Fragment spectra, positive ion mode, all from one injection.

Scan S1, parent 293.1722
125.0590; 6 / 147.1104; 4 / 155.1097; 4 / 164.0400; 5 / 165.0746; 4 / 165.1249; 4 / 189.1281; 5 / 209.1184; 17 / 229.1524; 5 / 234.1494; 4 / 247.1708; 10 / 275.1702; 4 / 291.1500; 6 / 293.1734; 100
Ion formula probably C15H26NaO4+. This scan alone may not settle the call. Retention 3.7 min.

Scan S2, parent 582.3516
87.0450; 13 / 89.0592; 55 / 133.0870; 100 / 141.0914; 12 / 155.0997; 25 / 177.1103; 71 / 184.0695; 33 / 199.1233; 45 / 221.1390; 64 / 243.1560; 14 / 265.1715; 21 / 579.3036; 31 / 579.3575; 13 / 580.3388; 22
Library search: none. No formula scored well. By mass alone: 141.0914 C8H13O2+, 89.0592 C4H9O2+. Commonly read as 89.0592 (polyethylene glycol unit), though other structures fit. Retention 3.4 min.

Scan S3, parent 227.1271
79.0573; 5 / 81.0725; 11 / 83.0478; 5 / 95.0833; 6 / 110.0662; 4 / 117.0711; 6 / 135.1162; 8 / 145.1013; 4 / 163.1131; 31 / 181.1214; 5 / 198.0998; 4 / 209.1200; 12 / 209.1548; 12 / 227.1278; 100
The ion is C12H19O4+. This scan alone may not settle the call. Retention 3.5 min.

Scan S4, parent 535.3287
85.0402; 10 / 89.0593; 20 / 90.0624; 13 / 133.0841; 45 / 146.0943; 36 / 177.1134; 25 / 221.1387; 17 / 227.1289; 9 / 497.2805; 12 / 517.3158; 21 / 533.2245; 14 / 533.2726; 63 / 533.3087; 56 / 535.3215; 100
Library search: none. No formula scored well. Neutral losses: H2O to 517.3158. By mass alone: 89.0593 C4H9O2+, 85.0402 C3H5N2O+. Commonly read as 89.0593 (polyethylene glycol unit), though other structures fit. Retention 3.7 min.

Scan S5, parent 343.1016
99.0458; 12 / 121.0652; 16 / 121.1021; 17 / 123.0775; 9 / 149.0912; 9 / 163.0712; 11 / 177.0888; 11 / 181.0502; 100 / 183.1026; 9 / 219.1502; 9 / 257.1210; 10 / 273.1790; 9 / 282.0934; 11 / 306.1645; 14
Ion formula probably C15H19O9+. This scan alone may not settle the call. Retention 3.6 min.
Peak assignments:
- 121.0652 C8H9O+
- 181.0502 C9H9O4+

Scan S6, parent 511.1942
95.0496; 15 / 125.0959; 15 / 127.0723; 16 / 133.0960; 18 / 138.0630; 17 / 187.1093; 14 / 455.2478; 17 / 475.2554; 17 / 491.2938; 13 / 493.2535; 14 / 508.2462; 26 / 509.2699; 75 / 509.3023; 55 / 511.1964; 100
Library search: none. No formula scored well. By mass alone: 125.0959 C8H13O+, 95.0496 C6H7O+. Retention 3.8 min.

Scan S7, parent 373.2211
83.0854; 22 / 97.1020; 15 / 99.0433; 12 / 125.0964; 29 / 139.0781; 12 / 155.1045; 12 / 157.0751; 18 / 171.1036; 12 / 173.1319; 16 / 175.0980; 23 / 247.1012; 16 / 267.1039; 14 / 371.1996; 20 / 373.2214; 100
Ion formula probably C19H33O7+. This scan alone may not settle the call. Retention 3.8 min.

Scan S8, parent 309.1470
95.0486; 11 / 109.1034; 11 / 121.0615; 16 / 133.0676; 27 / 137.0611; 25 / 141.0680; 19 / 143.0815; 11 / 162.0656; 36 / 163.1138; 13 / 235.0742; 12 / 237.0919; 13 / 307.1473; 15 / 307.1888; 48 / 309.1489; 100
Ion formula probably C20H21O3+. This scan alone may not settle the call. Retention 3.8 min.

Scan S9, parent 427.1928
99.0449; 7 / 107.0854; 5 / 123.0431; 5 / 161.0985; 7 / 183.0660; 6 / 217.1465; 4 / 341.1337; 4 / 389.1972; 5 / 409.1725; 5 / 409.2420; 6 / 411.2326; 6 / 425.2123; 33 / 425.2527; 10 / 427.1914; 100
Ion formula probably C19H32NaO9+. Another ion of the same compound would help confirm this. Retention 3.7 min.

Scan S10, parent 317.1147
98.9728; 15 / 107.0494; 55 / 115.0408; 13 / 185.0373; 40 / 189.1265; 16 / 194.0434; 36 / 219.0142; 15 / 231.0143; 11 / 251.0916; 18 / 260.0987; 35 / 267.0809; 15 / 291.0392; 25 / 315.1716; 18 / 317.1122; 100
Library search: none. No formula scored well. By mass alone: 107.0494 C7H7O+. Retention 3.5 min.

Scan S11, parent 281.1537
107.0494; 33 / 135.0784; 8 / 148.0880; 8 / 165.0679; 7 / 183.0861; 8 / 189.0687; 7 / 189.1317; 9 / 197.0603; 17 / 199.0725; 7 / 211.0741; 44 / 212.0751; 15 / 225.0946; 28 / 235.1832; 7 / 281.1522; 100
The ion is C19H21O2+. Retention 3.5 min.

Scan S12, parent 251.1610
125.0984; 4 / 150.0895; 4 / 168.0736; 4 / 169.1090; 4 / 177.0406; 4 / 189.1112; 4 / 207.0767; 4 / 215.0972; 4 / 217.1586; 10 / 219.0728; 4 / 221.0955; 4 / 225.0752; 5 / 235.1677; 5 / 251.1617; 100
Ion formula probably C13H24NaO3+. This scan alone may not settle the call. Retention 3.7 min.

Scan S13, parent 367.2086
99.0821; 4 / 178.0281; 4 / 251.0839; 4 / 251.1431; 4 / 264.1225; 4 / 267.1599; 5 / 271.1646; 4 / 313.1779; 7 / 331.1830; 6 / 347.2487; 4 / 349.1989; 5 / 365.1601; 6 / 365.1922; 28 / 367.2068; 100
Ion formula probably C18H32NaO6+. Retention 3.8 min.

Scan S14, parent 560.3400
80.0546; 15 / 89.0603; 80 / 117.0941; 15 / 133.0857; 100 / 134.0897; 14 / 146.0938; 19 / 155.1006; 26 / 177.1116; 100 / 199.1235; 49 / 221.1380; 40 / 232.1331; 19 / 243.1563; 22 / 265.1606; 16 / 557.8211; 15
Ion formula probably C28H50NO10+. This scan alone may not settle the call. Retention 3.4 min.
Peak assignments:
- 89.0603 C4H9O2+
- 133.0857 C6H13O3+
- 177.1116 C8H17O4+
- 221.1380 C10H21O5+
- 232.1331 C14H18NO2+

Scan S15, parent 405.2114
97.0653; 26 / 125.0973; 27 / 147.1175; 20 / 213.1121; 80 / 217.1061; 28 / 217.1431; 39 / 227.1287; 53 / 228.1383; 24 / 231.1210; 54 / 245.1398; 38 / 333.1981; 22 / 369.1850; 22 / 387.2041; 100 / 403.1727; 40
The ion is C19H33O9+. This scan alone may not settle the call. Retention 3.7 min.

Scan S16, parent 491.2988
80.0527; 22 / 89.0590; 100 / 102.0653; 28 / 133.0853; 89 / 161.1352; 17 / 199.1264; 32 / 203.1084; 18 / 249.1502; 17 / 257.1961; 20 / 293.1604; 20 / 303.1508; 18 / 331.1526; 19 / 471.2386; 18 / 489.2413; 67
Ion formula probably C28H43O7+. This scan alone may not settle the call. Retention 3.7 min.

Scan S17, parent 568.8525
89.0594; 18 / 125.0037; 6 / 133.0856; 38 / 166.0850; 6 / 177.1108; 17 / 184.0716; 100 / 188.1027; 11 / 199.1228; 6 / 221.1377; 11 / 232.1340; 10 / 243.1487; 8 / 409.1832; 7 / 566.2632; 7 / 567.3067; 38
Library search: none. No formula scored well. By mass alone: 133.0856 C6H13O3+, 89.0594 C4H9O2+. Commonly read as 133.0856 (polyethylene glycol unit), 89.0594 (polyethylene glycol unit), though other structures fit. Retention 3.4 min.

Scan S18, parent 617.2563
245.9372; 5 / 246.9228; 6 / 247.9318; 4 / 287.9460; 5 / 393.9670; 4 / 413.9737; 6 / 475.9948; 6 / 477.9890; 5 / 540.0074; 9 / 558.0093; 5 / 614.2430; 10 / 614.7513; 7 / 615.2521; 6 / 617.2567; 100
Ion formula probably C30H42NaO12+. This scan alone may not settle the call. Retention 3.5 min.

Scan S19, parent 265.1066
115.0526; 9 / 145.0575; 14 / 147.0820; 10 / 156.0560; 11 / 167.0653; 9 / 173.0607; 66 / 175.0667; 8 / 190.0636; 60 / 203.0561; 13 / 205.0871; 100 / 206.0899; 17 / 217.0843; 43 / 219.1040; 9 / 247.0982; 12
Ion formula probably C14H17O5+. Retention 3.5 min.

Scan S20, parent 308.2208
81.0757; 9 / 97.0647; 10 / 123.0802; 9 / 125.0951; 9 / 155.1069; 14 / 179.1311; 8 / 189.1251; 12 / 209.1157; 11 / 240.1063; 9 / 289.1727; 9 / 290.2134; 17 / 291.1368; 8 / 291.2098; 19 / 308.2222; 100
The ion is C18H30NO3+. This scan alone may not settle the call. Retention 3.6 min.

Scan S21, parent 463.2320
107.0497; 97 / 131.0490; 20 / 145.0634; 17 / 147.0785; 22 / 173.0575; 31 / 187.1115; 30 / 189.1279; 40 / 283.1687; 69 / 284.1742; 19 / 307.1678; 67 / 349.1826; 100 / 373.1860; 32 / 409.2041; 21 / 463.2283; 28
C25H35O8+; most likely C25H34O8 as [M+H]+. No structure assigned. Retention 3.5 min.

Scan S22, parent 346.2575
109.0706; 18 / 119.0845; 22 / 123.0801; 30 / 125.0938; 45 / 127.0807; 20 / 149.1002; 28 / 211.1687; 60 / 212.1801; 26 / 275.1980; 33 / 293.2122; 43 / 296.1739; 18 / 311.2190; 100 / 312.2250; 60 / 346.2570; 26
The ion is C18H36NO5+. This scan alone may not settle the call. Much of the strong signal is not assigned to this ion. Retention 3.6 min.

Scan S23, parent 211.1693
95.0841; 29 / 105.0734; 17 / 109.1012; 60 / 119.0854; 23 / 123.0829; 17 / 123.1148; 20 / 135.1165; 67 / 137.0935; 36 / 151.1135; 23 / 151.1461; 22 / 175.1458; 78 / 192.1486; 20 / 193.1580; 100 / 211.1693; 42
The ion is C13H23O2+. This scan alone may not settle the call. Retention 3.4 min.

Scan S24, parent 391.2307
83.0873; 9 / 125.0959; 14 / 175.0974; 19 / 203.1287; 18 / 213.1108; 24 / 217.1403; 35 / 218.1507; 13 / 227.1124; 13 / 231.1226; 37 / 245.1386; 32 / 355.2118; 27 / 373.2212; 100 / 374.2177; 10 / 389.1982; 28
Ion formula probably C19H35O8+. Retention 3.8 min.
Peak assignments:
- 125.0959 C8H13O+
- 213.1108 C11H17O4+
- 227.1124 C8H19O7+
- 231.1226 C11H19O5+
- 245.1386 C12H21O5+
- 355.2118 C19H31O6+ (loss of 2 H2O)
- 373.2212 C19H33O7+ (loss of H2O)

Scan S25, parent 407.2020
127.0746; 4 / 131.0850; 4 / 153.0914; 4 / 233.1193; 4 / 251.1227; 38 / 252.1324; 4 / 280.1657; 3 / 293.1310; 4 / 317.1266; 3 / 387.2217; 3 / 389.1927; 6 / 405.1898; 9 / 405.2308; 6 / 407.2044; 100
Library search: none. No formula scored well. By mass alone: 153.0914 C9H13O2+, 131.0850 C10H11+. Retention 3.5 min.

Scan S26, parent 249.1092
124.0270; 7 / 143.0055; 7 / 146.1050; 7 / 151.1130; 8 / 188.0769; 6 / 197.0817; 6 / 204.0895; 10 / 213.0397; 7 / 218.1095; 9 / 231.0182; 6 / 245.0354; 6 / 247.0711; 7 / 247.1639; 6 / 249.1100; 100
Ion formula probably C12H18NaO4+. This scan alone may not settle the call. Retention 3.5 min.

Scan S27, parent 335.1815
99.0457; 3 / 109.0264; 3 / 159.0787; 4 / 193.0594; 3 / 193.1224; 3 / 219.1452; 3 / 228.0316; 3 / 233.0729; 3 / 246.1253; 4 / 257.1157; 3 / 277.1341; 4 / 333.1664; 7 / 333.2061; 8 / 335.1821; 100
Ion formula probably C17H28NaO5+. This scan alone may not settle the call. Retention 3.6 min.

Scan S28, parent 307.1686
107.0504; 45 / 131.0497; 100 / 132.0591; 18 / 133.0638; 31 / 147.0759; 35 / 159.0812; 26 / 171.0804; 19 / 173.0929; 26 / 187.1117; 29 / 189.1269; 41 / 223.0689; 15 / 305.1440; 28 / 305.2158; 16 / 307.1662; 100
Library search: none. No formula scored well. By mass alone: 147.0759 C5H11N2O3+. Retention 3.5 min.

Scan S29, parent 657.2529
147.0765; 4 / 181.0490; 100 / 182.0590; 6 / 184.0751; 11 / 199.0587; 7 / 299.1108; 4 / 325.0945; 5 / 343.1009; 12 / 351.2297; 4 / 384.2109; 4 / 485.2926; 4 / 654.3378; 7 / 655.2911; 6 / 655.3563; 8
Ion formula probably C34H41O13+. This scan alone may not settle the call. Retention 3.6 min.
Peak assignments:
- 181.0490 C9H9O4+
- 299.1108 C14H19O7+
- 343.1009 C15H19O9+
- 351.2297 C24H31O2+
